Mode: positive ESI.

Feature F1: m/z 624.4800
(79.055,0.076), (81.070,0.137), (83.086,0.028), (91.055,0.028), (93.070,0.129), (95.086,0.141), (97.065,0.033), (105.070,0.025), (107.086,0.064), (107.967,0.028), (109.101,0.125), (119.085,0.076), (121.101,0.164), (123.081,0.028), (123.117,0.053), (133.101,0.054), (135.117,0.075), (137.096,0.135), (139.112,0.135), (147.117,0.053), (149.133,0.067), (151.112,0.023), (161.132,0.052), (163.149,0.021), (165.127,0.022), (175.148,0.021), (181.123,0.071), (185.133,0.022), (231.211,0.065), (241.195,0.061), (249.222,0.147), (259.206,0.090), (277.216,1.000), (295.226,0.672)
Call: Ion formula probably C36H66NO7+. (p = 0.63). It comes off at 19.4 min.
Peak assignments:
  295.226 = C18H31O3+
  277.216 = C18H29O2+
  259.206 = C18H27O+
  249.222 = C17H29O+
  241.195 = C18H25+
  231.211 = C17H27+
  181.123 = C11H17O2+
  161.132 = C12H17+
  149.133 = C11H17+
  147.117 = C11H15+
  139.112 = C9H15O+
  137.096 = C9H13O+
  135.117 = C10H15+
  133.101 = C10H13+
  123.117 = C9H15+
  121.101 = C9H13+
  119.085 = C9H11+
  109.101 = C8H13+
  107.086 = C8H11+
  95.086 = C7H11+
  93.070 = C7H9+
  81.070 = C6H9+
  79.055 = C6H7+

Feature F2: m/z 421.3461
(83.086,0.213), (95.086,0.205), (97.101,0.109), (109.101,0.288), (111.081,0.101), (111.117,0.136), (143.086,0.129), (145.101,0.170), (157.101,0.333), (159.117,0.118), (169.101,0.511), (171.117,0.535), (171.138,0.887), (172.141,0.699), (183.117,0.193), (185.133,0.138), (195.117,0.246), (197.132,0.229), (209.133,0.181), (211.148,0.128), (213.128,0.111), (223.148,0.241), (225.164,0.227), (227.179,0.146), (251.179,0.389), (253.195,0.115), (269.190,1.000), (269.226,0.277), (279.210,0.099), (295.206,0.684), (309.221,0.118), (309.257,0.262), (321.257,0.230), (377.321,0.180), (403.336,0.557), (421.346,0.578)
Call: Ion formula probably C30H45O+. (p = 0.65). It comes off at 18.8 min.
Peak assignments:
  421.346 = C30H45O+ precursor
  403.336 = C30H43+ (loss of H2O)
  377.321 = C28H41+ (loss of C2H4O)
  321.257 = C24H33+
  309.257 = C23H33+
  309.221 = C22H29O+
  295.206 = C21H27O+
  279.210 = C21H27+
  269.226 = C20H29+
  269.190 = C19H25O+
  253.195 = C19H25+
  251.179 = C19H23+
  227.179 = C17H23+
  225.164 = C17H21+
  223.148 = C17H19+
  213.128 = C15H17O+
  211.148 = C16H19+
  209.133 = C16H17+
  197.132 = C15H17+
  195.117 = C15H15+
  185.133 = C14H17+
  183.117 = C14H15+
  171.117 = C13H15+
  169.101 = C13H13+
  159.117 = C12H15+
  157.101 = C12H13+
  145.101 = C11H13+
  143.086 = C11H11+
  111.117 = C8H15+
  111.081 = C7H11O+
  109.101 = C8H13+
  97.101 = C7H13+
  95.086 = C7H11+
  83.086 = C6H11+

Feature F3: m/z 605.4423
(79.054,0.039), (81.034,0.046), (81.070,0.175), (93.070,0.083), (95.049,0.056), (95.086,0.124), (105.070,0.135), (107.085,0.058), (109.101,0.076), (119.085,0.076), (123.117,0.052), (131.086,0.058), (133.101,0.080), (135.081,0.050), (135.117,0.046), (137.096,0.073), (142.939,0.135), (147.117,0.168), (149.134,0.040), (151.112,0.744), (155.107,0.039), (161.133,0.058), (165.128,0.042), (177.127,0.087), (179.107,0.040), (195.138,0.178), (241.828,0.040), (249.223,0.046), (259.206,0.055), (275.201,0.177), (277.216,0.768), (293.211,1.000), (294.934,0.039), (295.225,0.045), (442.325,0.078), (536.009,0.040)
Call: Ion formula probably C36H61O7+. (p = 0.53). It comes off at 19.0 min.
Peak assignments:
  295.225 = C18H31O3+
  293.211 = C18H29O3+
  277.216 = C18H29O2+
  275.201 = C18H27O2+
  259.206 = C18H27O+
  249.223 = C17H29O+
  195.138 = C12H19O2+
  177.127 = C12H17O+
  165.128 = C11H17O+
  161.133 = C12H17+
  151.112 = C10H15O+
  147.117 = C11H15+
  137.096 = C9H13O+
  135.117 = C10H15+
  135.081 = C9H11O+
  133.101 = C10H13+
  131.086 = C10H11+
  123.117 = C9H15+
  119.085 = C9H11+
  109.101 = C8H13+
  107.085 = C8H11+
  105.070 = C8H9+
  95.086 = C7H11+
  95.049 = C6H7O+
  93.070 = C7H9+
  81.070 = C6H9+
  81.034 = C5H5O+

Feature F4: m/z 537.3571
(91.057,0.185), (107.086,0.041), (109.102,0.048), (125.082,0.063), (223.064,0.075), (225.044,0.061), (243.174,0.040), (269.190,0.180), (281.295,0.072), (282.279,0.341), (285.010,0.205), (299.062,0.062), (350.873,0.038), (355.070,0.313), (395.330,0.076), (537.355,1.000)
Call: Ion formula probably C32H50NaO5+. Another ion of the same compound would help confirm this. It comes off at 19.2 min.

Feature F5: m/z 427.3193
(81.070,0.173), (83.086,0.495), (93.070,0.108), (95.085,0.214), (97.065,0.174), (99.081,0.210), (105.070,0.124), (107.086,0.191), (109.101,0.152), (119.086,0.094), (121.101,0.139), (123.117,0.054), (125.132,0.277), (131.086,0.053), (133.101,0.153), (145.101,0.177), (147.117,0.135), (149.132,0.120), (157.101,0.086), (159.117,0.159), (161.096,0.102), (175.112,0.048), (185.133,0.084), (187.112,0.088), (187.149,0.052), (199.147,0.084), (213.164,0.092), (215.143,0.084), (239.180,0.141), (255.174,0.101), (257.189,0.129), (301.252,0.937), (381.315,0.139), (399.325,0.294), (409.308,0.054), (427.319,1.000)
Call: Ion formula probably C28H43O3+. A better scan would help confirm this. (p = 0.69). It comes off at 19.4 min.
Peak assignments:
  427.319 = C28H43O3+ precursor
  409.308 = C28H41O2+ (loss of H2O)
  399.325 = C27H43O2+ (loss of CO)
  381.315 = C27H41O+ (loss of CH2O2)
  301.252 = C21H33O+
  257.189 = C18H25O+
  255.174 = C18H23O+
  239.180 = C18H23+
  215.143 = C15H19O+
  213.164 = C16H21+
  199.147 = C15H19+
  187.149 = C14H19+
  187.112 = C13H15O+
  185.133 = C14H17+
  175.112 = C12H15O+
  161.096 = C11H13O+
  159.117 = C12H15+
  157.101 = C12H13+
  149.132 = C11H17+
  147.117 = C11H15+
  145.101 = C11H13+
  133.101 = C10H13+
  131.086 = C10H11+
  125.132 = C9H17+
  123.117 = C9H15+
  121.101 = C9H13+
  119.086 = C9H11+
  109.101 = C8H13+
  107.086 = C8H11+
  105.070 = C8H9+
  99.081 = C6H11O+
  97.065 = C6H9O+
  95.085 = C7H11+
  93.070 = C7H9+
  83.086 = C6H11+
  81.070 = C6H9+

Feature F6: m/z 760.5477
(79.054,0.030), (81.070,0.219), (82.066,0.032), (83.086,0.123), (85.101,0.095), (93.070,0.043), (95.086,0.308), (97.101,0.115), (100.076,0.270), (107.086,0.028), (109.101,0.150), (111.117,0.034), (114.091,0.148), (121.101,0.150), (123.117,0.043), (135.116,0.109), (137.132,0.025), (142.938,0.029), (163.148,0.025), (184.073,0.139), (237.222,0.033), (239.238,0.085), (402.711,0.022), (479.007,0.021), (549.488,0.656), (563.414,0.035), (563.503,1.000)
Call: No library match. Formula: undetermined. By mass alone: 135.116 C10H15+, 121.101 C9H13+, 109.101 C8H13+, 97.101 C7H13+, 95.086 C7H11+, 85.101 C6H13+, 83.086 C6H11+, 81.070 C6H9+. It comes off at 19.3 min.

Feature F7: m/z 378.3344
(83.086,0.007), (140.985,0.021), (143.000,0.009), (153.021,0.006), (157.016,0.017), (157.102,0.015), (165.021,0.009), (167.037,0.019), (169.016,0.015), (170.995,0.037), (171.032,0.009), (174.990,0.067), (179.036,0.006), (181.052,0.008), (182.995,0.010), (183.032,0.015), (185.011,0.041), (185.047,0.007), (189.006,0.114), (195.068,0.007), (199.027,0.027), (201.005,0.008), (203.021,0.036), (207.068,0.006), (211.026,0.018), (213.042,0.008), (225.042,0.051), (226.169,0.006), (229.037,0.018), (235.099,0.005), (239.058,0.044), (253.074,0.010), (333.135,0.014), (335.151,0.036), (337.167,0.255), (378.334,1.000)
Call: Composition C22H45NNaO2+; not identified further. Another ion of the same compound would help confirm this. It comes off at 18.7 min.

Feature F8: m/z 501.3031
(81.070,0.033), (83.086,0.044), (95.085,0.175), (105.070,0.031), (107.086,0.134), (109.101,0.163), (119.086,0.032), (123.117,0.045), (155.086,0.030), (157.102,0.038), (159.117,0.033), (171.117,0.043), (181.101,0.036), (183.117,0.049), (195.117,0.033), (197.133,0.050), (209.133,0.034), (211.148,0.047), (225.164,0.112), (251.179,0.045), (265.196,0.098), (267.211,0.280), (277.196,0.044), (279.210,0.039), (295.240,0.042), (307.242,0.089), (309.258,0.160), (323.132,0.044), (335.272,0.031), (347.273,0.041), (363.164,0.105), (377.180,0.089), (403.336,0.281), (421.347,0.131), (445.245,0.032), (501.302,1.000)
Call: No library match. Candidate ion formulas, none certain: C30H45O4S+ (score 0.19, explains 100%). Losses from the precursor: SO3 to 421.347. By mass alone: 171.117 C13H15+, 159.117 C12H15+, 157.102 C12H13+, 155.086 C12H11+, 123.117 C9H15+, 119.086 C9H11+, 109.101 C8H13+, 107.086 C8H11+, 105.070 C8H9+, 95.085 C7H11+, 83.086 C6H11+, 81.070 C6H9+. It comes off at 19.2 min.

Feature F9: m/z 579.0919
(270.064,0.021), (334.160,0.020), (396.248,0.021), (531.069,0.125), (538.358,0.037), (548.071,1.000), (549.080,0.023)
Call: Ion formula probably C30H20NaO11+. (p = 0.61). It comes off at 19.3 min.
Peak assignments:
  548.071 = C29H17NaO10+•
  531.069 = C29H16NaO9+ (loss of CH4O2)

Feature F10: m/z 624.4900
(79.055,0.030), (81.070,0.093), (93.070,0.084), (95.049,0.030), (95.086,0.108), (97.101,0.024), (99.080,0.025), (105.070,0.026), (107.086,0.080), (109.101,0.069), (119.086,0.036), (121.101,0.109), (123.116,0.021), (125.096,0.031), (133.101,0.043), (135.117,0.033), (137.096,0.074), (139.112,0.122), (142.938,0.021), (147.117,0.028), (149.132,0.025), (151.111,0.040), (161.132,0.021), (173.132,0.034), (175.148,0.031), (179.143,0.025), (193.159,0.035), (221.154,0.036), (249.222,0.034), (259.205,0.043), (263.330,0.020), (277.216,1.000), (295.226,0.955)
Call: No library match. Formula: undetermined. By mass alone: 121.101 C9H13+, 109.101 C8H13+, 107.086 C8H11+, 95.086 C7H11+, 93.070 C7H9+, 81.070 C6H9+. It comes off at 19.5 min.

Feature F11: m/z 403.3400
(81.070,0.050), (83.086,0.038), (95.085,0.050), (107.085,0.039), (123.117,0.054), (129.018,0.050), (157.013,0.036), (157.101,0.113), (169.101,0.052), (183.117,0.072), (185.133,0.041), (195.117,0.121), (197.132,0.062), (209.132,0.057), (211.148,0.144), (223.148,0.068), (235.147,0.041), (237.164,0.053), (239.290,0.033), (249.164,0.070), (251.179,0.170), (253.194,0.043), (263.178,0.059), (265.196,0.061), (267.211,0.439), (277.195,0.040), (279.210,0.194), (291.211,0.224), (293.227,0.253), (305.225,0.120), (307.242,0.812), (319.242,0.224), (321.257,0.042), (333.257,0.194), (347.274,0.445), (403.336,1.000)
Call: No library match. Formula: undetermined. By mass alone: 169.101 C13H13+, 157.101 C12H13+, 123.117 C9H15+, 95.085 C7H11+, 81.070 C6H9+. It comes off at 19.5 min.

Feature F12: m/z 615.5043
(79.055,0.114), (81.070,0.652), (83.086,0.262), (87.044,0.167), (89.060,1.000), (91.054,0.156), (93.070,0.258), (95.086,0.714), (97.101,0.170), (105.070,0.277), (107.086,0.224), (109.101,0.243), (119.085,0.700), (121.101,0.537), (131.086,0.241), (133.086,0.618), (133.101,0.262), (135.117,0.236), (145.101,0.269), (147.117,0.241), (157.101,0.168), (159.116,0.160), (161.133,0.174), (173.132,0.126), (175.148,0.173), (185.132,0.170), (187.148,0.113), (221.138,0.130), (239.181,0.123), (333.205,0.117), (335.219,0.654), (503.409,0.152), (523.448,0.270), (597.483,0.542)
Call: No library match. Formula: undetermined. By mass alone: 173.132 C13H17+, 161.133 C12H17+, 159.116 C12H15+, 157.101 C12H13+, 147.117 C11H15+, 145.101 C11H13+, 135.117 C10H15+, 133.101 C10H13+, 131.086 C10H11+, 121.101 C9H13+, 119.085 C9H11+, 109.101 C8H13+, 107.086 C8H11+, 105.070 C8H9+, 97.101 C7H13+, 95.086 C7H11+, 93.070 C7H9+, 91.054 C7H7+, 89.060 C4H9O2+, 87.044 C4H7O2+, 83.086 C6H11+, 81.070 C6H9+, 79.055 C6H7+. Often a marker: 91.054 (benzyl or tropylium), 89.060 (polyethylene glycol unit); isomers are possible. It comes off at 20.0 min.

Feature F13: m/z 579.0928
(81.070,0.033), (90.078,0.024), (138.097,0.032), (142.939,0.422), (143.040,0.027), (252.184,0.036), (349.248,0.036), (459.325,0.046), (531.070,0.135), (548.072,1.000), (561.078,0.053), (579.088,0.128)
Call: Ion formula probably C30H20NaO11+. (p = 0.61). It comes off at 18.6 min.
Peak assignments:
  579.088 = C30H20NaO11+ precursor
  561.078 = C30H18NaO10+ (loss of H2O)
  548.072 = C29H17NaO10+•
  531.070 = C29H16NaO9+ (loss of CH4O2)

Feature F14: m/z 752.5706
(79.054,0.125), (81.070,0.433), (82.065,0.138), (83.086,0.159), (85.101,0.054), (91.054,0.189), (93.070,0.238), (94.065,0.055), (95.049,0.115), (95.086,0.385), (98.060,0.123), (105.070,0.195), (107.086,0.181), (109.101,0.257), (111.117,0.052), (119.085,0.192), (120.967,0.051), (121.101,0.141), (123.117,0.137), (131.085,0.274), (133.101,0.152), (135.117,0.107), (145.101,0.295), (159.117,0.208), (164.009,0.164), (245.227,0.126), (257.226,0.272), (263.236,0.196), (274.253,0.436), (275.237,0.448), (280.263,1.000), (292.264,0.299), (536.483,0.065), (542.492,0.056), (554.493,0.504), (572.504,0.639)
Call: Probably HexCer 37:4;O3, C43H77NO9, as [M+H]+. (p = 0.76). It comes off at 19.7 min.
Peak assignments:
  572.504 = C37H66NO3+
  554.493 = C37H64NO2+
  542.492 = C36H64NO2+
  292.264 = C19H34NO+
  280.263 = C18H34NO+
  275.237 = C19H31O+
  274.253 = C19H32N+
  263.236 = C18H31O+
  257.226 = C19H29+
  245.227 = C18H29+
  159.117 = C12H15+
  145.101 = C11H13+
  135.117 = C10H15+
  133.101 = C10H13+
  131.085 = C10H11+
  123.117 = C9H15+
  121.101 = C9H13+
  119.085 = C9H11+
  111.117 = C8H15+
  109.101 = C8H13+
  107.086 = C8H11+
  105.070 = C8H9+
  98.060 = C5H8NO+
  95.086 = C7H11+
  95.049 = C6H7O+
  94.065 = C6H8N+
  93.070 = C7H9+
  91.054 = C7H7+
  85.101 = C6H13+
  83.086 = C6H11+
  82.065 = C5H8N+
  81.070 = C6H9+
  79.054 = C6H7+

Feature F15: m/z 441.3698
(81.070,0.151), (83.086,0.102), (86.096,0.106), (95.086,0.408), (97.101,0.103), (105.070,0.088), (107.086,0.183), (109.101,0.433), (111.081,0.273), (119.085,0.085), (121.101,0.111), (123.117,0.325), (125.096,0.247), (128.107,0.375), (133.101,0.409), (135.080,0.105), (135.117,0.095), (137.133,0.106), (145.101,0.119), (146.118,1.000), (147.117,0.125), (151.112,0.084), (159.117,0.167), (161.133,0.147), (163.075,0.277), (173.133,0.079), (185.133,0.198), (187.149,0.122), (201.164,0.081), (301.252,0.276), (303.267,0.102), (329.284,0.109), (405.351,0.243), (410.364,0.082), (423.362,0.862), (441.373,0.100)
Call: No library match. Formula: undetermined. By mass alone: 173.133 C13H17+, 161.133 C12H17+, 159.117 C12H15+, 147.117 C11H15+, 145.101 C11H13+, 137.133 C10H17+, 135.117 C10H15+, 133.101 C10H13+, 123.117 C9H15+, 121.101 C9H13+, 119.085 C9H11+, 111.081 C7H11O+, 109.101 C8H13+, 107.086 C8H11+, 105.070 C8H9+, 97.101 C7H13+, 95.086 C7H11+, 86.096 C5H12N+, 83.086 C6H11+, 81.070 C6H9+. It comes off at 19.9 min.

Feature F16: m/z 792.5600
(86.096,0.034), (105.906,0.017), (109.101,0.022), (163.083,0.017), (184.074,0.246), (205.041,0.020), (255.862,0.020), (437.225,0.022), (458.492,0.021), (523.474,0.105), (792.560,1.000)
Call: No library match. Formula: undetermined. By mass alone: 109.101 C8H13+, 86.096 C5H12N+. It comes off at 19.8 min.

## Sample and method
Organism or sample type: Fusarium culmorum
Instrument: Q-Exactive
Preparation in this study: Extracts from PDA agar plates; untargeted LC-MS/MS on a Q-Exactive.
Study design: Interaction between the fungus Fusarium culmorum and the bacterium Serratia plymuthica grown on PDA agar plates. Extracts from the interaction zone are compared with the monocultures and the medium alone using untargeted metabolomics.
Treatment: monoculture
Medium: PDA agar
Dataset: Fusarium - Serratia Interaction
